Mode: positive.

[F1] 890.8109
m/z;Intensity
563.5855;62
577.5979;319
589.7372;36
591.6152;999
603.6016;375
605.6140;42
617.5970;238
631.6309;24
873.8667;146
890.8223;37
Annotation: The ion is C56H108NO6+. This scan alone may not settle the call. It comes off at 71.5 min.

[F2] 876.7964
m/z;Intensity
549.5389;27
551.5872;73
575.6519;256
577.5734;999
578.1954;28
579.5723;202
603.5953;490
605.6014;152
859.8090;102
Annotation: The ion is C55H106NO6+. This scan alone may not settle the call. It comes off at 71.5 min.

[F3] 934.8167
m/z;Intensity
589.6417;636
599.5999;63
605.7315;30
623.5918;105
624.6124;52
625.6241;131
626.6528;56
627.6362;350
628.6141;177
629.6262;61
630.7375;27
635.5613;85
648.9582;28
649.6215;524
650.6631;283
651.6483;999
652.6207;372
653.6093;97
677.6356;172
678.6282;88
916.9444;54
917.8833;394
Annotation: Tentative composition C61H108NO5+. This scan alone may not settle the call. It comes off at 71.6 min.

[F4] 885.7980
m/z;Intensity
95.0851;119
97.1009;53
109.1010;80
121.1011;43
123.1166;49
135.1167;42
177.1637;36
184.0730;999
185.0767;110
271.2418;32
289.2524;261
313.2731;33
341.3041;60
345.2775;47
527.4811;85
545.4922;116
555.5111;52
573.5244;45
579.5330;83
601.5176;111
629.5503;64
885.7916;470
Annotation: Fragments with one fitting formula: 109.1010 C8H13+, 97.1009 C7H13+, 95.0851 C7H11+. It comes off at 71.6 min.

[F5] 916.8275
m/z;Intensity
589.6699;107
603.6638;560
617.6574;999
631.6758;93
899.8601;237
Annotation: Tentative composition C58H110NO6+. It comes off at 71.6 min.
Fragment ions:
  m/z 631.6758 C44H87O+
  m/z 617.6574 C43H85O+

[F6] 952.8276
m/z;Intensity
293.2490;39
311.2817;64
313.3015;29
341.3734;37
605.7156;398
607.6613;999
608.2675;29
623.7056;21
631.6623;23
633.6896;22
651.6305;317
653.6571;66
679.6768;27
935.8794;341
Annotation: Tentative composition C61H110NO6+. Estimated probability 0.83. It comes off at 71.6 min.
Fragment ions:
  m/z 653.6571 C46H85O+

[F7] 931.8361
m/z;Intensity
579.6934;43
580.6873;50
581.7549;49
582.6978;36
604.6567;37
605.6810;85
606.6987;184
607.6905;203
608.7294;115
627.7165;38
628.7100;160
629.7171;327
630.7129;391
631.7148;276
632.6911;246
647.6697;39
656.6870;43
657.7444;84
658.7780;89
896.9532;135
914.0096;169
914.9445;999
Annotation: Tentative composition C58H111N2O6+. This ion alone may not settle the call. It comes off at 71.6 min.

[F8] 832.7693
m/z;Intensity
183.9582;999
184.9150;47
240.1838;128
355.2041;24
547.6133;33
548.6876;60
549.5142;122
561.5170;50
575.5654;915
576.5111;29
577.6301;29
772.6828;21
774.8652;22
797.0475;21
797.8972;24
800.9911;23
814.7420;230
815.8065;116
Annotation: Tentative composition C53H102NO5+. It comes off at 71.7 min.

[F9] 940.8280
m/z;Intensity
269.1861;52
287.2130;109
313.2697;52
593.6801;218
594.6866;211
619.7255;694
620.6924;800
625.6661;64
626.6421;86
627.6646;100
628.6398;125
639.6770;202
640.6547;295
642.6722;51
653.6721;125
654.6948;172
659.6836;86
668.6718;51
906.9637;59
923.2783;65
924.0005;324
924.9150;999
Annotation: Tentative composition C60H110NO6+. It comes off at 71.7 min.

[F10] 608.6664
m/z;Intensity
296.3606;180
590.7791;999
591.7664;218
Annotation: Reads as inorganic or metal-containing ion. This scan alone may not settle the call. Estimated probability 0.78. It comes off at 71.7 min.

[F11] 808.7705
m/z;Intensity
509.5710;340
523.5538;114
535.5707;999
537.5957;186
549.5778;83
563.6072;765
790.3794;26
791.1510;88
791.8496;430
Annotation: Tentative composition C51H102NO5+. This scan alone may not settle the call. It comes off at 71.7 min.

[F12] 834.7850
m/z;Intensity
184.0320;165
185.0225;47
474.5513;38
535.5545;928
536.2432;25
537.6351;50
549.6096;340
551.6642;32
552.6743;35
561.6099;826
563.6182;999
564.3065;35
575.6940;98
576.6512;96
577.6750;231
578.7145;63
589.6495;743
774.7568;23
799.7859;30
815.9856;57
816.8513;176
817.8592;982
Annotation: Tentative composition C53H104NO5+. This scan alone may not settle the call. It comes off at 71.7 min.

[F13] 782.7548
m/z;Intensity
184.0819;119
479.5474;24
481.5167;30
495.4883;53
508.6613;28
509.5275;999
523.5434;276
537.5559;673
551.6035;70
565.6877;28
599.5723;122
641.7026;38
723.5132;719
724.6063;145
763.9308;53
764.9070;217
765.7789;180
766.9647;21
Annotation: Tentative composition C49H100NO5+. It comes off at 71.7 min.

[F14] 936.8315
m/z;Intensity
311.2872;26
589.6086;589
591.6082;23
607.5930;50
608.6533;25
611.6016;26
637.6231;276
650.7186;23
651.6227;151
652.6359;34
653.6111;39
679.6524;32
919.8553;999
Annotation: Tentative composition C61H110NO5+. This scan alone may not settle the call. It comes off at 71.7 min.

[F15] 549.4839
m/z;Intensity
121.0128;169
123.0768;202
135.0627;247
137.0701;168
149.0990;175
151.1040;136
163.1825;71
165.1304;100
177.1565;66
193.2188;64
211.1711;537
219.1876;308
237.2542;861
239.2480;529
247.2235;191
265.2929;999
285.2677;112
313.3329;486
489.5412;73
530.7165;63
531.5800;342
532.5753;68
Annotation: The ion is C35H65O4+. This scan alone may not settle the call. It comes off at 71.8 min.

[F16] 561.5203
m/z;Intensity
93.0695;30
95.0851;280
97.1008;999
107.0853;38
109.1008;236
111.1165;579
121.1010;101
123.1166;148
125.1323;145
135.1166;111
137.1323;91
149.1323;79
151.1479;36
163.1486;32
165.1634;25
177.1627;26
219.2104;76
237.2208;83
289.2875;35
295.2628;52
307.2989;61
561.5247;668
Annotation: Formula candidates: C37H69O3+, score 0.85. If C37H69O3+: peaks explained: 307.2989 C21H39O+, 295.2628 C19H35O2+, 237.2208 C16H29O+, 219.2104 C16H27+, 149.1323 C11H17+, 137.1323 C10H17+, 135.1166 C10H15+, 125.1323 C9H17+, 123.1166 C9H15+, 121.1010 C9H13+, 111.1165 C8H15+, 109.1008 C8H13+, 97.1008 C7H13+, 95.0851 C7H11+. It comes off at 71.8 min.

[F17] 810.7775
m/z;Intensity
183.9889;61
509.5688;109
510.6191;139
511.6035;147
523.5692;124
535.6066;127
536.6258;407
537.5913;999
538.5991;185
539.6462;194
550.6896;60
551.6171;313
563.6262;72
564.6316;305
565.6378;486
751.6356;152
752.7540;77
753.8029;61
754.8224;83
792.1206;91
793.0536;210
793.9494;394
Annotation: Tentative composition C51H102NO5+. The selected precursor is its M+2 isotope peak. It comes off at 71.8 min.

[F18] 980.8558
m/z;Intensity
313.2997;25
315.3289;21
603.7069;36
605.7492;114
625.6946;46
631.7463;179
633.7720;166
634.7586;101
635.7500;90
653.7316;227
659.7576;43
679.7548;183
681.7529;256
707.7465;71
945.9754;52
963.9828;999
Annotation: The ion is C63H114NO6+. This scan alone may not settle the call. It comes off at 71.8 min.

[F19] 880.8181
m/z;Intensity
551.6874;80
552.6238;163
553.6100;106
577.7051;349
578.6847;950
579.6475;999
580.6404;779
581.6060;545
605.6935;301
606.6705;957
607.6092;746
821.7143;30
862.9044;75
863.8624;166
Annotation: Tentative composition C55H108NO6+. The selected precursor is its M+2 isotope peak. It comes off at 71.8 min.

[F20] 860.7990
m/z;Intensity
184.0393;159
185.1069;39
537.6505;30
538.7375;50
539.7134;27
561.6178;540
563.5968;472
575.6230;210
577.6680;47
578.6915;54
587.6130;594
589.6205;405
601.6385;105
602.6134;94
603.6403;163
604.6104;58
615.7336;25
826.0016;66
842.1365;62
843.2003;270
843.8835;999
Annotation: Tentative composition C55H106NO5+. This scan alone may not settle the call. It comes off at 71.8 min.

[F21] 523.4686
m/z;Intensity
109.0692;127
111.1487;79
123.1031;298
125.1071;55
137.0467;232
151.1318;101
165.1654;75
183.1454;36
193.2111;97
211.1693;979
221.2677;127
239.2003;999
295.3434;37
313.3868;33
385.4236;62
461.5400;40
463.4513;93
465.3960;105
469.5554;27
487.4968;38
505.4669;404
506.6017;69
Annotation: Tentative composition C33H63O4+. Estimated probability 0.63. It comes off at 71.8 min.
Fragment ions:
  m/z 463.4513 C31H59O2+
  m/z 239.2003 C15H27O2+
  m/z 211.1693 C13H23O2+

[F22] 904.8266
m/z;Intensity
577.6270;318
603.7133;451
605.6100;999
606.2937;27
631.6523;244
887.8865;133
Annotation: The ion is C57H110NO6+. This scan alone may not settle the call. Estimated probability 0.90. It comes off at 71.9 min.
Fragment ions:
  m/z 577.6270 C40H81O+

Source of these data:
Species: Homo sapiens
MS platform: LTQ Orbitrap Velos
Time: 12 hours
Material: Calu-3 2B4 cells
Treatment: icMERS-CoV infection
Method: lipidomics, positive mode
Title: Human Calu-3 cell lipidome response to an icMERS coronavirus
Accession: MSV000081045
